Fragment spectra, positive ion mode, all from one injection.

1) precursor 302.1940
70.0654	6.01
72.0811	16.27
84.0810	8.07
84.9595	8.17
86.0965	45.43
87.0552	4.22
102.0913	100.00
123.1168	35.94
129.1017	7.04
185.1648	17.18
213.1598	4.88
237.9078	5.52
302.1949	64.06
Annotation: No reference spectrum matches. No formula scored well. Small ions: 123.1168 C9H15+, 102.0913 C5H12NO+, 86.0965 C5H12N+, 84.0810 C5H10N+, 72.0811 C4H10N+, 70.0654 C4H8N+. It comes off at 0.6 min.

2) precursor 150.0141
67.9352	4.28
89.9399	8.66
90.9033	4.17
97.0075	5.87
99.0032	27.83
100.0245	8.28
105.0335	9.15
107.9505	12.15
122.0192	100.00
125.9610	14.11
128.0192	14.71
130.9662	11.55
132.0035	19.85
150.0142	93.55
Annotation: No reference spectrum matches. No formula scored well. Mass differences fit H2O to 132.0035, CO to 122.0192. It comes off at 0.7 min.

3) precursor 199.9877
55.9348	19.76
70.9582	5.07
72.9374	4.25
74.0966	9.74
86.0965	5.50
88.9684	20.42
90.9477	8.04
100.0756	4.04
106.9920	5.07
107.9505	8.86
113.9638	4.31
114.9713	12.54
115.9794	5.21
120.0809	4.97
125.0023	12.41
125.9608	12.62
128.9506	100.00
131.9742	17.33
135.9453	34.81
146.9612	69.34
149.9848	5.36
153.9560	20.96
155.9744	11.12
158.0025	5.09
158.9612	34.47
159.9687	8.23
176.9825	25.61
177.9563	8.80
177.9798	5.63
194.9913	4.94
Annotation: Likely inorganic or metal-containing ion. It comes off at 0.7 min.

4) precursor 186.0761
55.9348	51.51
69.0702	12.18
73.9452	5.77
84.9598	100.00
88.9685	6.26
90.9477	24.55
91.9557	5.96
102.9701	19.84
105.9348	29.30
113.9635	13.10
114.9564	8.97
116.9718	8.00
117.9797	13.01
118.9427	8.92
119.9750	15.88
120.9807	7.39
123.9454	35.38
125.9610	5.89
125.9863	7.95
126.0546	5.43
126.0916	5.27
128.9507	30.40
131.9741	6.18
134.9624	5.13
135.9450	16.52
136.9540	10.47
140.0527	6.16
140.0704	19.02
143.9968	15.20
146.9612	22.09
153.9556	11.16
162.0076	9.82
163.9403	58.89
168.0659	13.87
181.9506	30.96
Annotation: Likely inorganic or metal-containing ion. This scan alone may not settle the call. It comes off at 0.7 min.

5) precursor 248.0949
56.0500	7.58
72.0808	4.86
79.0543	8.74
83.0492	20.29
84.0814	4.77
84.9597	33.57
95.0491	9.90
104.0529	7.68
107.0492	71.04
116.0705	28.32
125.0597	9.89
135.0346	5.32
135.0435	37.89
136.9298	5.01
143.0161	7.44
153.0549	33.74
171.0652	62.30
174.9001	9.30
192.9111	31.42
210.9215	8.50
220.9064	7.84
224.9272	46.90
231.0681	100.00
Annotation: Tentative composition C10H18NO4S+. It comes off at 0.7 min.
Assigned peaks: 231.0681 = C10H15O4S+ (NH3 lost); 171.0652 = C8H11O4+ (C2H7NS lost); 153.0549 = C8H9O3+ (C2H9NOS lost); 143.0161 = C6H7O2S+; 135.0435 = C8H7O2+; 125.0597 = C7H9O2+; 116.0705 = C5H10NO2+; 107.0492 = C7H7O+; 104.0529 = C4H10NS+; 95.0491 = C6H7O+; 84.0814 = C5H10N+; 83.0492 = C5H7O+; 79.0543 = C6H7+; 72.0808 = C4H10N+; 56.0500 = C3H6N+

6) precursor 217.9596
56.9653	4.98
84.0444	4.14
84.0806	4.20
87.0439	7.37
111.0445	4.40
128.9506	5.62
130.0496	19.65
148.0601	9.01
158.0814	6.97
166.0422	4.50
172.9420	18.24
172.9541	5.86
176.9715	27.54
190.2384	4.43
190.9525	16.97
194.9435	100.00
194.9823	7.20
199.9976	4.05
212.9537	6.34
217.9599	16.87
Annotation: Likely inorganic or metal-containing ion. It comes off at 0.7 min.

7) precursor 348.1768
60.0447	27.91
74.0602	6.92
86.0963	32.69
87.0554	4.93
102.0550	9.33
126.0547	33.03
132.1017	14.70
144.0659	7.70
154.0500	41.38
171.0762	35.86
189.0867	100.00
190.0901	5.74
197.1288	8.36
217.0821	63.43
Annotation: [M+H]+ of C14H25N3O7; a weak lead is Ser-Glu-Ile, CCC(C)C(NC(=O)C(CCC(=O)O)NC(=O)C(N)CO)C(=O)O or something close to it. Class: Carboxylic acids and derivatives. It comes off at 0.7 min.
Assigned peaks: 217.0821 = C8H13N2O5+; 197.1288 = C10H17N2O2+; 189.0867 = C7H13N2O4+; 171.0762 = C7H11N2O3+; 154.0500 = C7H8NO3+; 144.0659 = C6H10NO3+; 132.1017 = C6H14NO2+; 126.0547 = C6H8NO2+; 102.0550 = C4H8NO2+; 87.0554 = C3H7N2O+; 86.0963 = C5H12N+; 74.0602 = C3H8NO+; 60.0447 = C2H6NO+
Structure candidates for C14H25N3O7 [M+H]+, most likely first: 24% Ser-Glu-Leu, CC(C)CC(NC(=O)C(CCC(=O)O)NC(=O)C(N)CO)C(=O)O; 7% Ser-Glu-Ile, CCC(C)C(NC(=O)C(CCC(=O)O)NC(=O)C(N)CO)C(=O)O; 69% not listed

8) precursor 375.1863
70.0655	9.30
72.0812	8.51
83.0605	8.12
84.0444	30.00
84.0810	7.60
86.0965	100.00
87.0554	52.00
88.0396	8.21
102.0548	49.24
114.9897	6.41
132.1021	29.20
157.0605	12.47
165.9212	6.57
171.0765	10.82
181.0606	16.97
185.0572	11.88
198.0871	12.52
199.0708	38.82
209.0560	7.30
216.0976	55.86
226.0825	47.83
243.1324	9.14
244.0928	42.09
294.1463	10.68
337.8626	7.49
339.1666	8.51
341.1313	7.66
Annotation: [M+H]+ of C15H26N4O7; a weak lead is Asn-Glu-Ile, CCC(C)C(NC(=O)C(CCC(=O)O)NC(=O)C(N)CC(N)=O)C(=O)O or something close to it. It comes off at 0.6 min.
Assigned peaks: 339.1666 = C15H23N4O5+ (2 H2O lost); 244.0928 = C9H14N3O5+; 226.0825 = C9H12N3O4+; 216.0976 = C8H14N3O4+; 199.0708 = C8H11N2O4+; 198.0871 = C8H12N3O3+; 181.0606 = C8H9N2O3+; 171.0765 = C7H11N2O3+; 157.0605 = C6H9N2O3+; 132.1021 = C6H14NO2+; 102.0548 = C4H8NO2+; 88.0396 = C3H6NO2+; 87.0554 = C3H7N2O+; 86.0965 = C5H12N+; 84.0810 = C5H10N+; 84.0444 = C4H6NO+; 83.0605 = C4H7N2+; 72.0812 = C4H10N+; 70.0655 = C4H8N+
Structure candidates for C15H26N4O7 [M+H]+, most likely first: 34% Asn-Glu-Ile, CCC(C)C(NC(=O)C(CCC(=O)O)NC(=O)C(N)CC(N)=O)C(=O)O; 3% Asn-Glu-Leu, CC(C)CC(NC(=O)C(CCC(=O)O)NC(=O)C(N)CC(N)=O)C(=O)O; 63% not listed

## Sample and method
Organism: Mus musculus
Instrument: Q Exactive
Study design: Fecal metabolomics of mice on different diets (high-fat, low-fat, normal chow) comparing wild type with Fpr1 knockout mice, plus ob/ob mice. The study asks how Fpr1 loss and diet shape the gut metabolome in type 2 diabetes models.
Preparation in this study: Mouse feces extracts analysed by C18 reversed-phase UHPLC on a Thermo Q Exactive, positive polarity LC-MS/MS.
Material: feces
Medium: high-fat diet
Genotype: Fpr1 knockout
Study: SEED - Fpr1
